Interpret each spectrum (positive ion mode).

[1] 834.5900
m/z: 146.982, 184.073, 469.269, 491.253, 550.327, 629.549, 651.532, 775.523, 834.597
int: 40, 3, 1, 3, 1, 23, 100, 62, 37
ion: C2H5NaO4P+, -, -, -, -, C41H73O4+, -, C43H77NaO8P+, C46H86NNaO8P+ (precursor)
Best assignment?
Tentative composition C46H86NNaO8P+. Likely class: Glycerophospholipids. Elutes at 1264 s.

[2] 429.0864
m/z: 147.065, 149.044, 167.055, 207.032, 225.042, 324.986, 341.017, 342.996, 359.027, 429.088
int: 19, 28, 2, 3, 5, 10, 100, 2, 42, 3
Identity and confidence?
Reads as siloxane background ion. Elutes at 1288 s.

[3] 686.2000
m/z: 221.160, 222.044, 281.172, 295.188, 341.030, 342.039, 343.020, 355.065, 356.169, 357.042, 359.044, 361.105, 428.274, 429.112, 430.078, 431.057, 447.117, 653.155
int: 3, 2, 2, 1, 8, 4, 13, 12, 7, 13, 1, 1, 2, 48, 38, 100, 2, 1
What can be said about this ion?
Reads as siloxane background ion. This scan alone may not settle the call. Elutes at 1290 s.

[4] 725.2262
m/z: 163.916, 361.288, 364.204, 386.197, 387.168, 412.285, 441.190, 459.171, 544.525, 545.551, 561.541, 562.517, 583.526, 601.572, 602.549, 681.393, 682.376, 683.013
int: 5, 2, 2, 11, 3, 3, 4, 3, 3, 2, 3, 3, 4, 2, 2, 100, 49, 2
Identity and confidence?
Tentative composition C33H41O18+. This scan alone may not settle the call. Some main peaks are unassigned, so the spectrum may be mixed. Elutes at 1290 s.

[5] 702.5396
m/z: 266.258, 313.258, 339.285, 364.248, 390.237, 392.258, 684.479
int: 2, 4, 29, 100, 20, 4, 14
ion: -, -, -, C21H34NO4+, -, -, -
Which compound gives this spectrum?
Composition C39H77NO7P+; not identified further. This scan alone may not settle the call. Elutes at 1291 s.

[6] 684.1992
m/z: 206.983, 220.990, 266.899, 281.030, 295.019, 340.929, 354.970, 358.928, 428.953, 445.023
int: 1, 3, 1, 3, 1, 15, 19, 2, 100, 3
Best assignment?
Reads as siloxane background ion. This scan alone may not settle the call. Elutes at 1297 s.

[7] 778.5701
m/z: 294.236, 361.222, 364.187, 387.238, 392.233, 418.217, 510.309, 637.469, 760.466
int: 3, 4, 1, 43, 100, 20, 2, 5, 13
ion: -, -, -, -, C22H35NO3P+, -, -, -, -
Best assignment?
Composition C45H81NO7P+; not identified further. This scan alone may not settle the call. Elutes at 1299 s.

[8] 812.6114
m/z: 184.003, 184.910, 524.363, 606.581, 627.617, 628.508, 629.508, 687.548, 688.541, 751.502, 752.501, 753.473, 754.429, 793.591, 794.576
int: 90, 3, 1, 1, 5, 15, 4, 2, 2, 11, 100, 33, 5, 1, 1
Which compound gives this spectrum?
Tentative composition C46H87NO8P+. Some main peaks are unassigned, so the spectrum may be mixed. Elutes at 1301 s.

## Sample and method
Species: Homo sapiens
Acquired on: LTQ Velos ETD
Clinical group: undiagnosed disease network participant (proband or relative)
Method: LC-MS/MS lipidomics positive mode
Material: blood plasma
Data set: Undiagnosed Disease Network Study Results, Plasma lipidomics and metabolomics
